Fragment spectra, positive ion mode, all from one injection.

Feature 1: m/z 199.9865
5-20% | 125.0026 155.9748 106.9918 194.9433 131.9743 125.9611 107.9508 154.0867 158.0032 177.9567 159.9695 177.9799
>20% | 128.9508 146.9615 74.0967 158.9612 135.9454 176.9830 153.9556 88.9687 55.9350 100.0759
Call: Likely inorganic or metal-containing ion. Confidence 0.80. Elutes at 1.2 min.

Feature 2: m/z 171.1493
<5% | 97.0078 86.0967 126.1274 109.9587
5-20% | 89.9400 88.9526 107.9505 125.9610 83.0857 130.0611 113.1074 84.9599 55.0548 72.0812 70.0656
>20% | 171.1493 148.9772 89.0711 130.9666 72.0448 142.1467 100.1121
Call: C9H19N2O+; most likely C9H18N2O as [M+H]+. No structure assigned. Elutes at 1.2 min.

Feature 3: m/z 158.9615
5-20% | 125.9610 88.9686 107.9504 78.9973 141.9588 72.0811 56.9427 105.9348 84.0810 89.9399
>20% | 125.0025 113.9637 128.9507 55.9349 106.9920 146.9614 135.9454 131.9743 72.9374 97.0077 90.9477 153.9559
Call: Likely inorganic or metal-containing ion. Confidence 0.80. Elutes at 1.3 min.

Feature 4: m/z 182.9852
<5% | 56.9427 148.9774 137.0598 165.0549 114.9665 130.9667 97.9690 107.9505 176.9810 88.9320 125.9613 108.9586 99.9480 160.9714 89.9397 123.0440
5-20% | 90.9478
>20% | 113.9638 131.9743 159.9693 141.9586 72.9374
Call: Likely inorganic or metal-containing ion. Confidence 0.80. Elutes at 1.3 min.

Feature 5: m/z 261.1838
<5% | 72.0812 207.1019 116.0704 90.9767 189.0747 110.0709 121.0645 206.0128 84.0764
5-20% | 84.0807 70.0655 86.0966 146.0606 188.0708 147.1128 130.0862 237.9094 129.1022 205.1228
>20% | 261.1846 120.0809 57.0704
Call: Fragments with one fitting formula: 110.0709 C5H8N3+, 86.0966 C5H12N+, 84.0807 C5H10N+, 72.0812 C4H10N+, 70.0655 C4H8N+, 57.0704 C4H9+. Formula: undetermined. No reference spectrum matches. Elutes at 1.3 min.

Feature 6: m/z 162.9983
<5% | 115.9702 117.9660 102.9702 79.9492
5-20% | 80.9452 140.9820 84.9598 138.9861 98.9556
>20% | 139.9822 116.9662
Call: Likely inorganic or metal-containing ion. Confidence 0.80. Elutes at 1.4 min.

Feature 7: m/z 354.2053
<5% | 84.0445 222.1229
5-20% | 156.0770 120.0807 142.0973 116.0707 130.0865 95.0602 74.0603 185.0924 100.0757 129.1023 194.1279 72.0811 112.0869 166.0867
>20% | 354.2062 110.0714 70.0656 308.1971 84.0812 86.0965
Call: Fragments with one fitting formula: 120.0807 C8H10N+, 116.0707 C5H10NO2+, 95.0602 C5H7N2+, 86.0965 C5H12N+, 84.0812 C5H10N+, 84.0445 C4H6NO+, 74.0603 C3H8NO+, 72.0811 C4H10N+, 70.0656 C4H8N+. Formula: undetermined. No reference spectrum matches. Elutes at 1.4 min.

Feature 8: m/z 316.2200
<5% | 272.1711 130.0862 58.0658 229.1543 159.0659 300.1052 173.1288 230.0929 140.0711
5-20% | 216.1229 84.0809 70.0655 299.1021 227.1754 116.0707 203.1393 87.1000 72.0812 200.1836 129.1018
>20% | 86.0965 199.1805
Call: Fragments with one fitting formula: 116.0707 C5H10NO2+, 86.0965 C5H12N+, 84.0809 C5H10N+, 72.0812 C4H10N+, 70.0655 C4H8N+. Formula: undetermined. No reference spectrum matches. Elutes at 1.4 min.

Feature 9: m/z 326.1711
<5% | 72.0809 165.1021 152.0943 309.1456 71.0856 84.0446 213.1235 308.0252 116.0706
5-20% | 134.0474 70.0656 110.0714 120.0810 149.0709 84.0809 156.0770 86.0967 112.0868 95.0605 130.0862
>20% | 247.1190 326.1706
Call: C15H24N3O5+; most likely C15H23N3O5 as [M+H]+. No structure assigned. A better scan would help confirm this. Confidence 0.81. Elutes at 1.4 min.
Peak assignments: 326.1706 C15H24N3O5+ (precursor); 247.1190 C14H17NO3+•; 165.1021 C9H13N2O+; 156.0770 C6H10N3O2+; 149.0709 C8H9N2O+; 134.0474 C7H6N2O+•; 130.0862 C6H12NO2+; 120.0810 C8H10N+; 112.0868 C5H10N3+; 110.0714 C5H8N3+; 95.0605 C5H7N2+; 86.0967 C5H12N+; 84.0809 C5H10N+; 72.0809 C4H10N+; 70.0656 C4H8N+

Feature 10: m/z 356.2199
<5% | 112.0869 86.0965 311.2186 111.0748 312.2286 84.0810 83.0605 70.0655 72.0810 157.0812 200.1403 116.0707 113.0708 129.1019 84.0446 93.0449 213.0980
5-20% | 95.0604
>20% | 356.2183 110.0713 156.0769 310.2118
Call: C17H30N3O5+; most likely C17H29N3O5 as [M+H]+. No structure assigned. Confidence 0.86. Elutes at 1.6 min.
Peak assignments: 356.2183 C17H30N3O5+ (precursor); 312.2286 C16H30N3O3+ loss of CO2; 310.2118 C16H28N3O3+ loss of CH2O2; 156.0769 C6H10N3O2+; 112.0869 C5H10N3+; 110.0713 C5H8N3+; 95.0604 C5H7N2+; 86.0965 C5H12N+; 84.0810 C5H10N+; 83.0605 C4H7N2+; 70.0655 C4H8N+

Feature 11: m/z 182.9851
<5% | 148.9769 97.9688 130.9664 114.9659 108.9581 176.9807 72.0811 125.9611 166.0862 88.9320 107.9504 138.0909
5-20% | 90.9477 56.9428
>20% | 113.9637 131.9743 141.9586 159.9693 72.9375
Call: Likely inorganic or metal-containing ion. Confidence 0.80. Elutes at 1.6 min.

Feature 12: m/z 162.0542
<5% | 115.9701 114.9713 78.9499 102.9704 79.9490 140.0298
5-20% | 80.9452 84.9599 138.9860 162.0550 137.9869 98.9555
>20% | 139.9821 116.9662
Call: Ion formula C9H8NO2+; adduct and structure open. A better scan would help confirm this. Much of the strong signal is not assigned to this ion. Elutes at 1.6 min.

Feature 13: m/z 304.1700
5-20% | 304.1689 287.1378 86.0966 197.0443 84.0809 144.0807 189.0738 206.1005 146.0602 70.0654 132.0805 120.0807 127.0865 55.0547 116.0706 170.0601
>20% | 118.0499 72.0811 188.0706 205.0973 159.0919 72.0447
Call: Fragments with one fitting formula: 144.0807 C10H10N+, 132.0805 C9H10N+, 120.0807 C8H10N+, 118.0499 C4H8NO3+, 116.0706 C5H10NO2+, 86.0966 C5H12N+, 84.0809 C5H10N+, 72.0811 C4H10N+, 72.0447 C3H6NO+, 70.0654 C4H8N+, 55.0547 C4H7+. Formula: undetermined. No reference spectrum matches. Elutes at 1.9 min.

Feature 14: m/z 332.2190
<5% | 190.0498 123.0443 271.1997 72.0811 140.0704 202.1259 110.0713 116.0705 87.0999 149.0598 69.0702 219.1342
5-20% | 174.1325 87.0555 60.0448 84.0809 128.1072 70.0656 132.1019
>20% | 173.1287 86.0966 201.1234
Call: [M+H]+ of C15H29N3O5; a weak lead is Ser-Ile-Leu, CCC(C)C(NC(=O)C(N)CO)C(=O)NC(CC(C)C)C(=O)O or something close to it. Class: Carboxylic acids and derivatives. Confidence 0.51. Elutes at 2.1 min.
Peak assignments: 201.1234 C9H17N2O3+; 173.1287 C8H17N2O2+; 132.1019 C6H14NO2+; 128.1072 C7H14NO+; 123.0443 C7H7O2+; 87.0555 C3H7N2O+; 86.0966 C5H12N+; 84.0809 C5H10N+; 72.0811 C4H10N+; 70.0656 C4H8N+; 60.0448 C2H6NO+
Candidates for C15H29N3O5 [M+H]+, with the chance of each: Ser-Ile-Ile, CCC(C)C(NC(=O)C(NC(=O)C(N)CO)C(C)CC)C(=O)O (16%); Ser-Ile-Leu, CCC(C)C(NC(=O)C(N)CO)C(=O)NC(CC(C)C)C(=O)O (10%); Ser-Leu-Leu, CC(C)CC(NC(=O)C(CC(C)C)NC(=O)C(N)CO)C(=O)O (4%); Ser-Leu-Ile, CCC(C)C(NC(=O)C(CC(C)C)NC(=O)C(N)CO)C(=O)O (4%); something else (66%)

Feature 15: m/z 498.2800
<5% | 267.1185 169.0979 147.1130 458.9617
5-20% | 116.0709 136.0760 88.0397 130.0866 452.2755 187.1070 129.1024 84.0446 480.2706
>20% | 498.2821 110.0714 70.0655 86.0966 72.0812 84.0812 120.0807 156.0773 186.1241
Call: Mass differences fit H2O to 480.2706, CH2O2 to 452.2755. Fragments with one fitting formula: 120.0807 C8H10N+, 116.0709 C5H10NO2+, 88.0397 C3H6NO2+, 86.0966 C5H12N+, 84.0812 C5H10N+, 84.0446 C4H6NO+, 72.0812 C4H10N+, 70.0655 C4H8N+. Tentative formulas, best first: C24H40N3O8+, score 0.49; C28H40N3O3S+, score 0.09. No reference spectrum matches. Elutes at 2.2 min.

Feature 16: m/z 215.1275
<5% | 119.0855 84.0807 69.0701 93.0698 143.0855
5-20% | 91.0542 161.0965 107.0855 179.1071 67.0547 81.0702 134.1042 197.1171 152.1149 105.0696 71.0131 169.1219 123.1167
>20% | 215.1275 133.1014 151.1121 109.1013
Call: A weak lead: FA 11:2;O2, C11H18O4, [M+H]+. Confidence 0.64. Elutes at 2.5 min.
Peak assignments: 215.1275 C11H19O4+ (precursor); 197.1171 C11H17O3+ loss of H2O; 179.1071 C11H15O2+ loss of 2 H2O; 169.1219 C10H17O2+ loss of CH2O2; 161.0965 C11H13O+ loss of 3 H2O; 151.1121 C10H15O+ loss of CH2O2 + H2O; 133.1014 C10H13+ loss of CH6O4; 123.1167 C9H15+ loss of C2H4O4; 119.0855 C9H11+ loss of C2H8O4; 109.1013 C8H13+; 107.0855 C8H11+; 105.0696 C8H9+; 91.0542 C7H7+; 81.0702 C6H9+; 71.0131 C3H3O2+; 67.0547 C5H7+

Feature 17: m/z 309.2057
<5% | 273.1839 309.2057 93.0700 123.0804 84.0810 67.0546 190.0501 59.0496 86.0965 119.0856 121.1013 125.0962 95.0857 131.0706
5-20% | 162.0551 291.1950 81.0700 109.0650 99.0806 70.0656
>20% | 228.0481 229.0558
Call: Ion formula C18H29O4+; adduct and structure open. Much of the strong signal is not assigned to this ion. Elutes at 2.6 min.

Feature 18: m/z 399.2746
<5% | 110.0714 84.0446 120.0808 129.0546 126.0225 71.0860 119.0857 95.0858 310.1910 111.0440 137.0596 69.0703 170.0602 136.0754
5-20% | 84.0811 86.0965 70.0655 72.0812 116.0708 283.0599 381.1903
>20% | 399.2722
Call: Fragments with one fitting formula: 120.0808 C8H10N+, 119.0857 C9H11+, 116.0708 C5H10NO2+, 95.0858 C7H11+, 86.0965 C5H12N+, 84.0811 C5H10N+, 84.0446 C4H6NO+, 72.0812 C4H10N+, 71.0860 C5H11+, 70.0655 C4H8N+, 69.0703 C5H9+. Formula: undetermined. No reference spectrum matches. Elutes at 2.7 min.

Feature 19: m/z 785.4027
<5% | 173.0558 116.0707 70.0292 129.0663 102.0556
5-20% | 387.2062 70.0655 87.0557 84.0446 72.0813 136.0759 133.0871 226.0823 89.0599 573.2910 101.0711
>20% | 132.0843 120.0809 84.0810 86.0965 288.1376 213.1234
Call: C38H57N8O8S+; most likely C38H56N8O8S as [M+H]+. No structure assigned. A better scan would help confirm this. Confidence 0.73. Elutes at 2.8 min.
Peak assignments: 173.0558 C6H9N2O4+; 136.0759 C8H10NO+; 132.0843 C6H14NS+; 120.0809 C8H10N+; 116.0707 C5H10NO2+; 101.0711 C4H9N2O+; 87.0557 C3H7N2O+; 86.0965 C5H12N+; 84.0810 C5H10N+; 84.0446 C4H6NO+; 72.0813 C4H10N+; 70.0655 C4H8N+

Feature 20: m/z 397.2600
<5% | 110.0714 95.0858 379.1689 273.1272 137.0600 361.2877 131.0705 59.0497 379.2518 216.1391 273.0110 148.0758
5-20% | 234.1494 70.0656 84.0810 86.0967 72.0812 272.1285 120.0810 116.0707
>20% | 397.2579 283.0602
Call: Fragments with one fitting formula: 120.0810 C8H10N+, 116.0707 C5H10NO2+, 86.0967 C5H12N+, 84.0810 C5H10N+, 72.0812 C4H10N+, 70.0656 C4H8N+. Formula: undetermined. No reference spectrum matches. Elutes at 2.8 min.

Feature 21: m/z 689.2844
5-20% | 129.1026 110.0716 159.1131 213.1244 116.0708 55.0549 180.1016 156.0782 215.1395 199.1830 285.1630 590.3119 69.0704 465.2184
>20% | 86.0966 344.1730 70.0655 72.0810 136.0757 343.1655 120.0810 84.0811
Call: Fragments with one fitting formula: 120.0810 C8H10N+, 116.0708 C5H10NO2+, 86.0966 C5H12N+, 84.0811 C5H10N+, 72.0810 C4H10N+, 70.0655 C4H8N+, 69.0704 C5H9+, 55.0549 C4H7+. Formula: undetermined. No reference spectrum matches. Elutes at 2.8 min.

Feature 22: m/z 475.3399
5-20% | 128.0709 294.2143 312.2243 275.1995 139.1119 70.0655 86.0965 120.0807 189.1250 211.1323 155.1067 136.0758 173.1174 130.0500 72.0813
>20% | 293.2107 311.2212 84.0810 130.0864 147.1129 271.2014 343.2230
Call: Tentative composition C24H47N2O7+. Confidence 0.59. Elutes at 2.9 min.
Peak assignments: 343.2230 C17H31N2O5+; 311.2212 C18H31O4+; 271.2014 C14H27N2O3+; 211.1323 C12H19O3+; 173.1174 C9H17O3+; 155.1067 C9H15O2+; 147.1129 C6H15N2O2+; 139.1119 C9H15O+; 136.0758 C8H10NO+; 130.0864 C6H12NO2+; 130.0500 C5H8NO3+; 128.0709 C6H10NO2+; 120.0807 C8H10N+; 86.0965 C5H12N+; 84.0810 C5H10N+; 72.0813 C4H10N+; 70.0655 C4H8N+

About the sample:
Species: Mus musculus
MS platform: Q Exactive
Preparation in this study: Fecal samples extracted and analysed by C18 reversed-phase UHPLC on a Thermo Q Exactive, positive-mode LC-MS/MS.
Run details: method: C18 RP UHPLC, Q Exactive, positive mode; material: feces; time: day 4 of sleep disruption; strain: C57BL/6N; latitude and longitude as deposited: 42.06 N, 87.67 W; treatment: control (no sleep disruption); medium: regular chow diet
Data set: ONR MouseStudy
